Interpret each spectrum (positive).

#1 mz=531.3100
strong (>30%): 163.1482 [C12H19+] 149.1326 [C11H17+]
medium (5-30%): 95.0855 [C7H11+] 451.3576 [C31H47O2+ loss of SO3] 107.0855 [C8H11+] 123.0439 [C7H7O2+] 81.0701 [C6H9+] 191.1792 [C14H23+] 109.1012 [C8H13+] 121.1014 [C9H13+] 135.1165 [C10H15+] 123.1169 [C9H15+] 203.0004 [C7H7O5S+] 177.1637 [C13H21+] 69.0701 [C5H9+] 93.0699 [C7H9+] 89.0598 73.0287 [C3H5O2+] 163.0754 [C10H11O2+]
weak (<5%): 531.3140 [C31H47O5S+ (precursor)] 97.1012 [C7H13+] 164.1516
ID: Tentative composition C31H47O5S+. Likely class: Prenol lipids. Confidence 0.78. It comes off at 4.5 min.

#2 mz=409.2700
strong (>30%): 112.9998 [CH6O4P+]
medium (5-30%): 69.0702 [C5H9+] 97.1012 [C7H13+] 83.0856 [C6H11+] 187.0366 [C4H12O6P+] 123.0439 [C7H7O2+] 75.0443 [C3H7O2+] 57.0704 [C4H9+] 81.0700 [C6H9+] 95.0854 [C7H11+] 111.1169 [C8H15+]
weak (<5%): 109.1011 [C8H13+] 71.0858 [C5H11+] 55.0548 [C4H7+] 169.0261 [C4H10O5P+] 67.0548 128.0710
ID: Ion C20H42O6P+, likely [M+H]+ of C20H41O6P; structure open. Confidence 0.86. It comes off at 4.5 min.
Chance of each structure for C20H41O6P [M+H]+: CCCCCCCCCCCCCCCC1OCC(COP(=O)(O)OC)O1 (in silico), p=19% | other, p=81%

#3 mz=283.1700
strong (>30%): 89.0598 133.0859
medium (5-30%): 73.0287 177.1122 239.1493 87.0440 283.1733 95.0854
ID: Small ions: 133.0859 C6H13O3+, 95.0854 C7H11+, 89.0598 C4H9O2+, 87.0440 C4H7O2+, 73.0287 C3H5O2+. Commonly read as 133.0859 (polyethylene glycol unit), 89.0598 (polyethylene glycol unit), though other structures fit. Formula: undetermined. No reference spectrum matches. It comes off at 4.5 min.

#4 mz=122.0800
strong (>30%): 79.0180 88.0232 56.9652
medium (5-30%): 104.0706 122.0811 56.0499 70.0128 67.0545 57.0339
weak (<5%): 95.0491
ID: Mass differences fit H2O to 104.0706. Small ions: 104.0706 C4H10NO2+, 56.0499 C3H6N+. Formula: undetermined. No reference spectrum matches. It comes off at 4.6 min.

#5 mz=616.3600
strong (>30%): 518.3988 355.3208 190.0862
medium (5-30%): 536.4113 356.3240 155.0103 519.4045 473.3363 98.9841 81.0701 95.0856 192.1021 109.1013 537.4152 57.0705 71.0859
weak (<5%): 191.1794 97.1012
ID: Tentative composition C29H56NNaO9P+. This ion alone may not settle the call. Much of the strong signal is not assigned to this ion. It comes off at 4.6 min.

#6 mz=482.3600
strong (>30%): 104.1070 [C5H14NO+] 163.1483 [C12H19+]
medium (5-30%): 482.3640 [C24H53NO6P+ (precursor)] 153.0546 [C8H9O3+] 184.0733 [C5H15NO4P+] 149.1325 [C11H17+] 191.1802 [C14H23+] 86.0966 [C5H12N+] 107.0856 [C8H11+] 109.1012 [C8H13+] 95.0854 [C7H11+] 125.0001 [C2H6O4P+] 81.0701 [C6H9+]
weak (<5%): 164.1511 121.1011
ID: Probably LPC O-16:0, C24H52NO6P, as [M+H]+. This scan alone may not settle the call. Confidence 0.76. It comes off at 4.6 min.

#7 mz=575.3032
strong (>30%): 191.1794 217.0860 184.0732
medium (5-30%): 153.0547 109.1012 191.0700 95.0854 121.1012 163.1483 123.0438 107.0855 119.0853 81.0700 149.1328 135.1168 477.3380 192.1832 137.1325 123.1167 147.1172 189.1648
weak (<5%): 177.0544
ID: Tentative formulas, best first: C32H47O7S+ (score 0.50, explains 96%); C28H47O12+ (score 0.14, explains 93%). Top candidate: [M+H]+ of C32H46O7S. If C32H47O7S+: fragment formulas: 477.3380 C32H45O3+, 217.0860 C13H13O3+, 191.1794 C14H23+, 191.0700 C11H11O3+, 189.1648 C14H21+, 163.1483 C12H19+, 153.0547 C8H9O3+, 149.1328 C11H17+, 147.1172 C11H15+, 137.1325 C10H17+, 135.1168 C10H15+, 123.1167 C9H15+, 123.0438 C7H7O2+, 121.1012 C9H13+, 119.0853 C9H11+, 109.1012 C8H13+, 107.0855 C8H11+, 95.0854 C7H11+, 81.0700 C6H9+. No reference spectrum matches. It comes off at 4.6 min.

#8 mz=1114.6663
strong (>30%): 163.1482 [C12H19+] 451.3571 [C31H47O2+] 123.0440 [C7H7O2+] 191.1794 [C14H23+] 149.1325 [C11H17+] 109.1012 [C8H13+] 95.0855 [C7H11+] 163.0754 [C10H11O2+]
medium (5-30%): 123.1168 [C9H15+] 205.1951 [C15H25+] 137.0597 [C8H9O2+] 149.0597 [C9H9O2+] 135.1168 [C10H15+] 177.0910 [C11H13O2+] 177.1638 [C13H21+] 81.0700 [C6H9+] 137.1325 [C10H17+] 231.1379 [C15H19O2+] 121.1012 [C9H13+] 259.1690 [C17H23O2+] 452.3609 107.0854 [C8H11+]
ID: Ion C62H100NO12S2+, likely [2M+NH4]+ of C31H48O6S; structure open. This ion alone may not settle the call. Confidence 0.89. It comes off at 4.6 min.

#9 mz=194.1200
strong (>30%): 194.1174 [C11H16NO2+ (precursor)] 135.0441 [C8H7O2+ loss of C3H9N]
medium (5-30%): 89.0598 58.0656 [C3H8N+] 133.0861
weak (<5%): 107.0489 [C7H7O+ loss of C4H9NO] 87.0442 [C4H7O2+] 111.9681 95.0491 [C6H7O+ loss of C5H9NO]
ID: Ion C11H16NO2+, likely [M+H]+ of C11H15NO2; structure open. Confidence 0.82. It comes off at 4.7 min.
Chance of each structure for C11H15NO2 [M+H]+: Butyl 4-aminobenzoate, CCCCOC(=O)c1ccc(N)cc1, p=20% | pentyl pyridine-4-carboxylate, CCCCCOC(=O)c1ccncc1, p=4% | other, p=76%

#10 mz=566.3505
strong (>30%): 123.0440 [C7H7O2+] 163.1481 [C12H19+] 451.3569 191.1793 [C14H23+] 149.1325 [C11H17+] 109.1011 [C8H13+] 95.0855 [C7H11+] 163.0753 [C10H11O2+]
medium (5-30%): 123.1167 [C9H15+] 149.0597 [C9H9O2+] 205.1950 [C15H25+] 135.1167 [C10H15+] 137.0596 [C8H9O2+] 81.0700 [C6H9+] 177.0909 [C11H13O2+] 121.1011 [C9H13+] 177.1637 [C13H21+] 107.0854 [C8H11+] 137.1324 [C10H17+] 452.3603 97.1011 [C7H13+] 69.0701 [C5H9+]
ID: Tentative composition C31H52NO6S+. This ion alone may not settle the call. Confidence 0.69. It comes off at 4.8 min.

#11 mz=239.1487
strong (>30%): 89.0598 [C4H9O2+] 133.0860 [C6H13O3+]
medium (5-30%): 73.0287 [C3H5O2+] 195.1227 [C8H19O5+ loss of C2H4O] 239.1479 [C10H23O6+ (precursor)]
weak (<5%): 117.9596 107.0702 [C4H11O3+]
ID: Likely pentaethylene glycol, OCCOCCOCCOCCOCCO or a close isomer (C10H22O6, [M+H]+). Likely class: Organooxygen compounds. Confidence 0.81. It comes off at 4.8 min.
Chance of each structure for C10H22O6 [M+H]+: pentaethylene glycol, OCCOCCOCCOCCOCCO, p=44% | other, p=56%

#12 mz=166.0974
strong (>30%): 124.0870 [C6H10N3+ loss of C2H2O] 84.9598 166.0974 [C8H12N3O+ (precursor)]
medium (5-30%): 102.9703 125.0821 148.0869 [C8H10N3+ loss of H2O] 125.0709 [C6H9N2O+ loss of C2H3N] 87.0441 83.0604 [C4H7N2+ loss of C4H5NO] 84.0446 [C4H6NO+ loss of C4H6N2]
weak (<5%): 120.9806 107.0604 [C6H7N2+ loss of C2H5NO] 149.0709 [C8H9N2O+ loss of NH3] 142.9670 143.9968
ID: Tentative composition C8H12N3O+. Confidence 0.68. It comes off at 4.8 min.
Chance of each structure for C8H11N3O [M+H]+: N-(4,6-dimethylpyrimidin-2-yl)acetamide, CC(=O)Nc1nc(C)cc(C)n1, p=4% | 1-(4,6-dimethyl-1,3,5-triazin-2-yl)propan-2-one, CC(=O)Cc1nc(C)nc(C)n1, p=3% | N-(2,6-dimethylpyrimidin-4-yl)acetamide, CC(=O)Nc1cc(C)nc(C)n1 (in silico), p=3% | other, p=90%

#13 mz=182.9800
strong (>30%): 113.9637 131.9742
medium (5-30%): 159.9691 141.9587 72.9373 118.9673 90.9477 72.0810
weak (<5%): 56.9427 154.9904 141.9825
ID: Likely inorganic or metal-containing ion. Confidence 0.80. It comes off at 4.8 min.

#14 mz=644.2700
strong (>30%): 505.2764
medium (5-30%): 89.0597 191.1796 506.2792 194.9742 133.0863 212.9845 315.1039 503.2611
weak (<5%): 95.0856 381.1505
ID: Small ions: 133.0863 C6H13O3+, 89.0597 C4H9O2+. Commonly read as 89.0597 (polyethylene glycol unit), though other structures fit. Formula: undetermined. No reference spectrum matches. It comes off at 4.8 min.

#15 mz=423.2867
strong (>30%): 112.9998 [CH6O4P+]
medium (5-30%): 97.1011 [C7H13+] 83.0856 [C6H11+] 69.0701 [C5H9+] 57.0703 [C4H9+] 95.0855 [C7H11+] 81.0700 [C6H9+] 75.0443 [C3H7O2+] 111.1168 [C8H15+] 89.0597 169.0256 [C4H10O5P+] 109.1010 [C8H13+] 55.0547 [C4H7+] 187.0361 [C4H12O6P+] 133.0859 239.1488 71.0858 [C5H11+]
weak (<5%): 85.1013 125.1323 67.0546 123.1169
ID: Ion C21H44O6P+, likely [M+H]+ of C21H43O6P; structure open. Confidence 0.77. It comes off at 4.9 min.

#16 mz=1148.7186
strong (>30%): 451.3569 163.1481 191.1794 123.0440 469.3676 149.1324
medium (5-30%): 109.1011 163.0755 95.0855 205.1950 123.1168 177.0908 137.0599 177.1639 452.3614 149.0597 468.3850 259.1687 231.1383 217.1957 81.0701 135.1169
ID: Small ions: 163.1481 C12H19+, 149.1324 C11H17+, 135.1169 C10H15+, 123.1168 C9H15+, 109.1011 C8H13+, 95.0855 C7H11+, 81.0701 C6H9+. Formula: undetermined. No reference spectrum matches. It comes off at 4.9 min.

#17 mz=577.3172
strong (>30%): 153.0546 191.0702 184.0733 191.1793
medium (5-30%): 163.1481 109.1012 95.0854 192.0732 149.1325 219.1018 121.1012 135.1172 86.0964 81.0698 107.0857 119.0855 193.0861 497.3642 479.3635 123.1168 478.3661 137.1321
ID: Small ions: 163.1481 C12H19+, 149.1325 C11H17+, 137.1321 C10H17+, 135.1172 C10H15+, 123.1168 C9H15+, 121.1012 C9H13+, 119.0855 C9H11+, 109.1012 C8H13+, 107.0857 C8H11+, 95.0854 C7H11+, 86.0964 C5H12N+, 81.0698 C6H9+. Formula: undetermined. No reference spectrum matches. It comes off at 4.9 min.

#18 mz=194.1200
strong (>30%): 194.1174 [C11H16NO2+ (precursor)] 135.0440 [C8H7O2+ loss of C3H9N]
medium (5-30%): 89.0597 58.0655 [C3H8N+]
weak (<5%): 133.0859 87.0440 [C4H7O2+] 107.0490 [C7H7O+ loss of C4H9NO] 112.9666 136.0470
ID: Ion C11H16NO2+, likely [M+H]+ of C11H15NO2; structure open. Confidence 0.82. It comes off at 4.9 min.
Chance of each structure for C11H15NO2 [M+H]+: Butyl 4-aminobenzoate, CCCCOC(=O)c1ccc(N)cc1, p=20% | pentyl pyridine-4-carboxylate, CCCCCOC(=O)c1ccncc1, p=4% | other, p=76%

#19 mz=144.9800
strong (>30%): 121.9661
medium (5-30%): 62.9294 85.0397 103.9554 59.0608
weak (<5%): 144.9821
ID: Formula: undetermined. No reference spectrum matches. It comes off at 5.0 min.

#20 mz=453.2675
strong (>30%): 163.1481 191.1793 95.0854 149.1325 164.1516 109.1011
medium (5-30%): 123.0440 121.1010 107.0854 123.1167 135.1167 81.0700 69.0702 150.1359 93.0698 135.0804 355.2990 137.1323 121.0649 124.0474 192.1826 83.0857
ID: Small ions: 163.1481 C12H19+, 149.1325 C11H17+, 137.1323 C10H17+, 135.1167 C10H15+, 135.0804 C9H11O+, 123.1167 C9H15+, 121.1010 C9H13+, 121.0649 C8H9O+, 109.1011 C8H13+, 107.0854 C8H11+, 95.0854 C7H11+, 93.0698 C7H9+, 83.0857 C6H11+, 81.0700 C6H9+, 69.0702 C5H9+. Tentative formulas, best first: C21H41O10+ (score 0.22, explains 83%). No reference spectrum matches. It comes off at 5.0 min.

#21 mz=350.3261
strong (>30%): 151.0965 [C6H15O4+] 89.0597 57.0703 [C4H9+] 71.0858 [C5H11+]
medium (5-30%): 85.1012 [C6H13+] 133.0858 333.3003 [C19H41O4+ loss of NH3] 107.0703 [C4H11O3+]
ID: [M+NH4]+ of C19H40O4; a weak lead is 2-[2-(2-tridecoxyethoxy)ethoxy]ethanol, CCCCCCCCCCCCCOCCOCCOCCO or something close to it. Likely class: Organooxygen compounds. Confidence 0.59. It comes off at 5.0 min.
Chance of each structure for C19H40O4 [M+NH4]+: 2-[2-(2-tridecoxyethoxy)ethoxy]ethanol, CCCCCCCCCCCCCOCCOCCOCCO, p=59% | 2-[2-[2-(11-methyldodecoxy)ethoxy]ethoxy]ethanol, CC(C)CCCCCCCCCCOCCOCCOCCO, p=7% | other, p=34%

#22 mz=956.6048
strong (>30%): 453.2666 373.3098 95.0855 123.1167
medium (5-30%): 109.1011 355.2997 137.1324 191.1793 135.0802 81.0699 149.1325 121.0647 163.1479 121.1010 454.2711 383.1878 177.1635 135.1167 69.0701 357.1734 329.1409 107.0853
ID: Small ions: 163.1479 C12H19+, 149.1325 C11H17+, 137.1324 C10H17+, 135.1167 C10H15+, 123.1167 C9H15+, 121.1010 C9H13+, 109.1011 C8H13+, 107.0853 C8H11+, 95.0855 C7H11+, 81.0699 C6H9+, 69.0701 C5H9+. Formula: undetermined. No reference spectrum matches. It comes off at 5.1 min.

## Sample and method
Source given for the study: environmental samples
Mass spectrometer: Q Exactive
Preparation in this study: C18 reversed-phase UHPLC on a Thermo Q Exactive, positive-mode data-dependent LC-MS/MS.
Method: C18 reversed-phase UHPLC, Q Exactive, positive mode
Project: EMP 500 Metabolomics
Accession: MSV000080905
